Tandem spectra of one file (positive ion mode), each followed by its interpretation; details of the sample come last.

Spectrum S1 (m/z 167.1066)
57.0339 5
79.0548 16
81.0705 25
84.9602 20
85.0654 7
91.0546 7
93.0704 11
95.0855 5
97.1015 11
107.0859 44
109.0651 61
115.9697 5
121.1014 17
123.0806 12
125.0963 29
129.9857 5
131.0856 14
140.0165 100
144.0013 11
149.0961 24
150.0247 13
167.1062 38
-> The ion is C10H15O2+. It comes off at 2.2 min.
Peak assignments: 57.0339 C3H5O+ | 79.0548 C6H7+ | 81.0705 C6H9+ | 85.0654 C5H9O+ | 91.0546 C7H7+ | 93.0704 C7H9+ | 95.0855 C7H11+ | 97.1015 C7H13+ | 107.0859 C8H11+ | 109.0651 C7H9O+ | 121.1014 C9H13+ | 123.0806 C8H11O+ | 125.0963 C8H13O+ | 131.0856 C10H11+ | 149.0961 C10H13O+ | 167.1062 C10H15O2+ (precursor)

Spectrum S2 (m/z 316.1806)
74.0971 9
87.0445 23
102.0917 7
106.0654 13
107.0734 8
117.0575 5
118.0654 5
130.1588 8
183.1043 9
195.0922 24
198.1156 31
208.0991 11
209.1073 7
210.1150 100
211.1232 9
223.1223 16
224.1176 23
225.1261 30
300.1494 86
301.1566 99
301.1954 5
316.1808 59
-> Best ion formula, uncertain: C21H22N3+. It comes off at 2.2 min.
Structure candidates for C21H21N3 [M+H]+, most likely first: CC1=CC(=C(c2ccc(N)cc2)c2ccc(N)c(C)c2)C=CC1=N: 27% | CN=C1C=CC(=C(c2ccc(N)cc2)c2ccc(NC)cc2)C=C1: 4% | something else: 69%
Peak assignments: 74.0971 C4H12N+ | 106.0654 C7H8N+ | 118.0654 C8H8N+ | 195.0922 C13H11N2+ | 198.1156 C13H14N2+• | 208.0991 C14H12N2+• | 209.1073 C14H13N2+ | 210.1150 C14H14N2+• | 211.1232 C14H15N2+ | 225.1261 C14H15N3+• | 300.1494 C20H18N3+ | 316.1808 C21H22N3+ (precursor)

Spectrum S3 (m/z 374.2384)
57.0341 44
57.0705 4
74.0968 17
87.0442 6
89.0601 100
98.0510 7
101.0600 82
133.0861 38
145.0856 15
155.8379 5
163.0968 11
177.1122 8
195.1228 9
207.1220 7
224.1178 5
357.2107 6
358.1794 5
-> Tentatively 1,3-bis[2-[2-(2-hydroxyethoxy)ethoxy]ethoxy]propan-2-ol, OCCOCCOCCOCC(O)COCCOCCOCCO or a related isomer (C15H32O9, [M+NH4]+). Likely class: Glycerolipids. It comes off at 2.2 min.
Structure candidates for C15H32O9 [M+NH4]+, most likely first: 1,3-bis[2-[2-(2-hydroxyethoxy)ethoxy]ethoxy]propan-2-ol, OCCOCCOCCOCC(O)COCCOCCOCCO: 32% | OCCOCCOCC(COCCOCCO)OCCOCCO: 7% | OCCOCCOCCOCCOCCOCCOCC(O)CO: 4% | something else: 57%
Peak assignments: 57.0341 C3H5O+ | 57.0705 C4H9+ | 87.0442 C4H7O2+ | 89.0601 C4H9O2+ | 101.0600 C5H9O2+ | 133.0861 C6H13O3+ | 145.0856 C7H13O3+ | 163.0968 C7H15O4+ | 177.1122 C8H17O4+ | 195.1228 C8H19O5+

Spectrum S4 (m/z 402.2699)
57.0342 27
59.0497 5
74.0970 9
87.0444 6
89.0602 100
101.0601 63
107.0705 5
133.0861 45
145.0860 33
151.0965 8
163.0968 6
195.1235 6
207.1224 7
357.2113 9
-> Ion C17H40NO9+, likely [M+NH4]+ of C17H36O9; structure open. This scan alone may not settle the call. It comes off at 2.2 min.
Peak assignments: 57.0342 C3H5O+ | 59.0497 C3H7O+ | 87.0444 C4H7O2+ | 89.0602 C4H9O2+ | 101.0601 C5H9O2+ | 107.0705 C4H11O3+ | 133.0861 C6H13O3+ | 145.0860 C7H13O3+ | 151.0965 C6H15O4+ | 163.0968 C7H15O4+ | 195.1235 C8H19O5+ | 207.1224 C9H19O5+

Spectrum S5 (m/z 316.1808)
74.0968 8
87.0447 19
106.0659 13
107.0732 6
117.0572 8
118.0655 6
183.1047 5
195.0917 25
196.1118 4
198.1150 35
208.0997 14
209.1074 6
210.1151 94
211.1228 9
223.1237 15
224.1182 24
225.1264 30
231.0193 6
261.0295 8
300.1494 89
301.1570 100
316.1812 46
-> Best ion formula, uncertain: C21H22N3+. It comes off at 2.2 min.
Structure candidates for C21H21N3 [M+H]+, most likely first: CC1=CC(=C(c2ccc(N)cc2)c2ccc(N)c(C)c2)C=CC1=N: 27% | CN=C1C=CC(=C(c2ccc(N)cc2)c2ccc(NC)cc2)C=C1: 4% | something else: 69%
Peak assignments: 74.0968 C4H12N+ | 106.0659 C7H8N+ | 118.0655 C8H8N+ | 195.0917 C13H11N2+ | 196.1118 C14H14N+ | 198.1150 C13H14N2+• | 208.0997 C14H12N2+• | 209.1074 C14H13N2+ | 210.1151 C14H14N2+• | 211.1228 C14H15N2+ | 223.1237 C15H15N2+ | 224.1182 C14H14N3+ | 225.1264 C14H15N3+• | 300.1494 C20H18N3+ | 316.1812 C21H22N3+ (precursor)

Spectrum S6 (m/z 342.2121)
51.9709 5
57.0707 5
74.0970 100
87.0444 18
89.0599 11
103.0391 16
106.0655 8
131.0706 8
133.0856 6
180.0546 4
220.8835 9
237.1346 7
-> Best ion formula, uncertain: C14H32NO8+. It comes off at 2.3 min.
Peak assignments: 57.0707 C4H9+ | 87.0444 C4H7O2+ | 89.0599 C4H9O2+ | 103.0391 C4H7O3+ | 131.0706 C6H11O3+ | 133.0856 C6H13O3+ | 237.1346 C10H21O6+

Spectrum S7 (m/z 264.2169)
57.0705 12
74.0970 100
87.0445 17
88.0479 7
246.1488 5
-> Best ion formula, uncertain: C13H30NO4+. It comes off at 2.3 min.
Peak assignments: 57.0705 C4H9+ | 74.0970 C4H12N+ | 87.0445 C4H7O2+

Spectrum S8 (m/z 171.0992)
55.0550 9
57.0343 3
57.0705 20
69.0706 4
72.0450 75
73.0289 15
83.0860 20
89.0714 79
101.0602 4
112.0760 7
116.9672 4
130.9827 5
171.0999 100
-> Low-mass fragments fit 112.0760 C6H10NO+, 101.0602 C5H9O2+. It comes off at 2.3 min.

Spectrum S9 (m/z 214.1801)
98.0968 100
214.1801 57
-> Ion C12H24NO2+, likely [M+H]+ of C12H23NO2; structure open. It comes off at 2.3 min.
Peak assignments: 98.0968 C6H12N+ | 214.1801 C12H24NO2+ (precursor)

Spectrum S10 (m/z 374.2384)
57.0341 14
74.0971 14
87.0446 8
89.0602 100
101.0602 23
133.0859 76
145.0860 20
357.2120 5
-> Tentatively 1,3-bis[2-[2-(2-hydroxyethoxy)ethoxy]ethoxy]propan-2-ol, OCCOCCOCCOCC(O)COCCOCCOCCO or a related isomer (C15H32O9, [M+NH4]+). Likely class: Glycerolipids. It comes off at 2.4 min.
Structure candidates for C15H32O9 [M+NH4]+, most likely first: 1,3-bis[2-[2-(2-hydroxyethoxy)ethoxy]ethoxy]propan-2-ol, OCCOCCOCCOCC(O)COCCOCCOCCO: 32% | OCCOCCOCC(COCCOCCO)OCCOCCO: 7% | OCCOCCOCCOCCOCCOCCOCC(O)CO: 4% | something else: 57%
Peak assignments: 57.0341 C3H5O+ | 87.0446 C4H7O2+ | 89.0602 C4H9O2+ | 101.0602 C5H9O2+ | 133.0859 C6H13O3+ | 145.0860 C7H13O3+ | 357.2120 C15H33O9+

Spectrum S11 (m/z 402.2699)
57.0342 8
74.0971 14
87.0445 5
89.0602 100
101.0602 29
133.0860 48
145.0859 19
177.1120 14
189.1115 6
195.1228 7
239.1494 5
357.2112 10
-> Ion C17H40NO9+, likely [M+NH4]+ of C17H36O9; structure open. This scan alone may not settle the call. It comes off at 2.4 min.
Peak assignments: 57.0342 C3H5O+ | 87.0445 C4H7O2+ | 89.0602 C4H9O2+ | 101.0602 C5H9O2+ | 133.0860 C6H13O3+ | 145.0859 C7H13O3+ | 177.1120 C8H17O4+ | 195.1228 C8H19O5+ | 239.1494 C10H23O6+

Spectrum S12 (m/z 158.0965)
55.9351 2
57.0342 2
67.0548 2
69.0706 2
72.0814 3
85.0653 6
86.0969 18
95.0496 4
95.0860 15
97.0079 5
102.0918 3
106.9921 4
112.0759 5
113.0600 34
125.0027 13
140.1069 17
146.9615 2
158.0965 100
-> Best ion formula, uncertain: C11H12N+. The call may need more than this one scan. It comes off at 2.4 min.

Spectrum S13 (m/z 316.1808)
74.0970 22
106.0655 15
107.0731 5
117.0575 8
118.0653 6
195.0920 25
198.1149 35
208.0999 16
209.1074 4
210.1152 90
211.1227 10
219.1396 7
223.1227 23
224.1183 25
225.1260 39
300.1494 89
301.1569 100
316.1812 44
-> Best ion formula, uncertain: C21H22N3+. It comes off at 2.4 min.
Structure candidates for C21H21N3 [M+H]+, most likely first: CC1=CC(=C(c2ccc(N)cc2)c2ccc(N)c(C)c2)C=CC1=N: 27% | CN=C1C=CC(=C(c2ccc(N)cc2)c2ccc(NC)cc2)C=C1: 4% | something else: 69%
Peak assignments: 74.0970 C4H12N+ | 106.0655 C7H8N+ | 118.0653 C8H8N+ | 195.0920 C13H11N2+ | 198.1149 C13H14N2+• | 208.0999 C14H12N2+• | 209.1074 C14H13N2+ | 210.1152 C14H14N2+• | 211.1227 C14H15N2+ | 223.1227 C15H15N2+ | 224.1183 C14H14N3+ | 225.1260 C14H15N3+• | 300.1494 C20H18N3+ | 316.1812 C21H22N3+ (precursor)

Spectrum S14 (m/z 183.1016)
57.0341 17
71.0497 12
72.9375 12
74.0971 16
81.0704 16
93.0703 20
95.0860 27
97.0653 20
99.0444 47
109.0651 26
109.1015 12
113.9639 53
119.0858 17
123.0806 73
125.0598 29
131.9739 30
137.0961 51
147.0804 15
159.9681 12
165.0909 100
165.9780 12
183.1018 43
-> Ion C10H15O3+, likely [M+H]+ of C10H14O3; structure open. It comes off at 2.5 min.
Peak assignments: 57.0341 C3H5O+ | 71.0497 C4H7O+ | 81.0704 C6H9+ | 93.0703 C7H9+ | 95.0860 C7H11+ | 97.0653 C6H9O+ | 99.0444 C5H7O2+ | 109.0651 C7H9O+ | 109.1015 C8H13+ | 119.0858 C9H11+ | 123.0806 C8H11O+ | 125.0598 C7H9O2+ | 137.0961 C9H13O+ | 147.0804 C10H11O+ | 165.0909 C10H13O2+ | 183.1018 C10H15O3+ (precursor)

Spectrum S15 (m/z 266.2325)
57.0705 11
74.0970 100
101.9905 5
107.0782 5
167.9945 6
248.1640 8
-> Low-mass fragments fit 74.0970 C4H12N+, 57.0705 C4H9+. It comes off at 2.5 min.

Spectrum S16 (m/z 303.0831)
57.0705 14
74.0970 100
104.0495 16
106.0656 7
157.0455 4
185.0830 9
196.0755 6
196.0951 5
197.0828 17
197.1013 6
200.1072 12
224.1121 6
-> Low-mass fragments fit 74.0970 C4H12N+, 57.0705 C4H9+. It comes off at 2.5 min.

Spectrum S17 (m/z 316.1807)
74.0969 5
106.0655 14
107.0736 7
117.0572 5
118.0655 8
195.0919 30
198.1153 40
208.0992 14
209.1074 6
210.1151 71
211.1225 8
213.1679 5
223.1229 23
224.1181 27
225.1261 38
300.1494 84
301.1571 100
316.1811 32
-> Best ion formula, uncertain: C21H22N3+. It comes off at 2.5 min.
Structure candidates for C21H21N3 [M+H]+, most likely first: CC1=CC(=C(c2ccc(N)cc2)c2ccc(N)c(C)c2)C=CC1=N: 27% | CN=C1C=CC(=C(c2ccc(N)cc2)c2ccc(NC)cc2)C=C1: 4% | something else: 69%
Peak assignments: 74.0969 C4H12N+ | 106.0655 C7H8N+ | 118.0655 C8H8N+ | 195.0919 C13H11N2+ | 198.1153 C13H14N2+• | 208.0992 C14H12N2+• | 209.1074 C14H13N2+ | 210.1151 C14H14N2+• | 223.1229 C15H15N2+ | 224.1181 C14H14N3+ | 225.1261 C14H15N3+• | 300.1494 C20H18N3+ | 316.1811 C21H22N3+ (precursor)

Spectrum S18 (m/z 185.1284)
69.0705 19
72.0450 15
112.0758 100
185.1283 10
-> Ion C9H17N2O2+, likely [M+H]+ of C9H16N2O2; structure open. It comes off at 2.6 min.
Structure candidates for C9H16N2O2 [M+H]+, most likely first: N,N-dimethyl-2-oxo-2-piperidin-1-ylacetamide, CN(C)C(=O)C(=O)N1CCCCC1: 11% | CN(C)C(=O)C1CCCCC(=O)N1 (in silico): 3% | something else: 86%
Peak assignments: 69.0705 C5H9+ | 72.0450 C3H6NO+ | 112.0758 C6H10NO+ | 185.1283 C9H17N2O2+ (precursor)

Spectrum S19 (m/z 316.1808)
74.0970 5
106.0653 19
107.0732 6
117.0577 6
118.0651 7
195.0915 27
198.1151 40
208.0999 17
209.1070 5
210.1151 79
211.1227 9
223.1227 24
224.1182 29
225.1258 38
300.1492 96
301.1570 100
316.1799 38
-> Best ion formula, uncertain: C21H22N3+. It comes off at 2.6 min.
Structure candidates for C21H21N3 [M+H]+, most likely first: CC1=CC(=C(c2ccc(N)cc2)c2ccc(N)c(C)c2)C=CC1=N: 27% | CN=C1C=CC(=C(c2ccc(N)cc2)c2ccc(NC)cc2)C=C1: 4% | something else: 69%
Peak assignments: 74.0970 C4H12N+ | 106.0653 C7H8N+ | 118.0651 C8H8N+ | 195.0915 C13H11N2+ | 198.1151 C13H14N2+• | 208.0999 C14H12N2+• | 209.1070 C14H13N2+ | 210.1151 C14H14N2+• | 211.1227 C14H15N2+ | 223.1227 C15H15N2+ | 224.1182 C14H14N3+ | 225.1258 C14H15N3+• | 316.1799 C21H22N3+ (precursor)

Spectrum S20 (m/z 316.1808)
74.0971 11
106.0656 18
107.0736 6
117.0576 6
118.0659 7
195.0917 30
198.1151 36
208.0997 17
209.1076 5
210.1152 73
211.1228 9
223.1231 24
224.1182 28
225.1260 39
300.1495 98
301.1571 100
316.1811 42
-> Best ion formula, uncertain: C21H22N3+. It comes off at 2.7 min.
Structure candidates for C21H21N3 [M+H]+, most likely first: CC1=CC(=C(c2ccc(N)cc2)c2ccc(N)c(C)c2)C=CC1=N: 27% | CN=C1C=CC(=C(c2ccc(N)cc2)c2ccc(NC)cc2)C=C1: 4% | something else: 69%
Peak assignments: 74.0971 C4H12N+ | 106.0656 C7H8N+ | 118.0659 C8H8N+ | 195.0917 C13H11N2+ | 198.1151 C13H14N2+• | 208.0997 C14H12N2+• | 209.1076 C14H13N2+ | 210.1152 C14H14N2+• | 211.1228 C14H15N2+ | 223.1231 C15H15N2+ | 224.1182 C14H14N3+ | 225.1260 C14H15N3+• | 300.1495 C20H18N3+ | 316.1811 C21H22N3+ (precursor)

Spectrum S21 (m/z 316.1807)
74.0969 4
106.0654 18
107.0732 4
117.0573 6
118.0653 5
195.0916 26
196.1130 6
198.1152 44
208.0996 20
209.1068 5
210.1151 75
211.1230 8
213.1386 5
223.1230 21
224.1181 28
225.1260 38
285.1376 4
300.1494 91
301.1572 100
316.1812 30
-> Best ion formula, uncertain: C21H22N3+. It comes off at 2.8 min.
Structure candidates for C21H21N3 [M+H]+, most likely first: CC1=CC(=C(c2ccc(N)cc2)c2ccc(N)c(C)c2)C=CC1=N: 27% | CN=C1C=CC(=C(c2ccc(N)cc2)c2ccc(NC)cc2)C=C1: 4% | something else: 69%
Peak assignments: 74.0969 C4H12N+ | 106.0654 C7H8N+ | 118.0653 C8H8N+ | 195.0916 C13H11N2+ | 196.1130 C14H14N+ | 198.1152 C13H14N2+• | 208.0996 C14H12N2+• | 210.1151 C14H14N2+• | 211.1230 C14H15N2+ | 213.1386 C14H17N2+ | 223.1230 C15H15N2+ | 224.1181 C14H14N3+ | 225.1260 C14H15N3+• | 300.1494 C20H18N3+ | 301.1572 C20H19N3+• | 316.1812 C21H22N3+ (precursor)

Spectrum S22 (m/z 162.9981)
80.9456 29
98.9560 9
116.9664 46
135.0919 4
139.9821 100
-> Reads as inorganic or metal-containing ion. It comes off at 2.8 min.

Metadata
Instrument: Q Exactive HF
Preparation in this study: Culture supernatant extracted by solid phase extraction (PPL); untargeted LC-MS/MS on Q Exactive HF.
Study design: Exo-metabolomics of culture supernatant from iron oxidizing bacteria, compared with medium blanks. Supernatants were solid phase extracted and analysed by untargeted LC-MS/MS.
Material: culture supernatant
Extract: solid phase extraction (PPL)
Dataset: Iron Oxidizing Bacteria Exo-Metabolomics
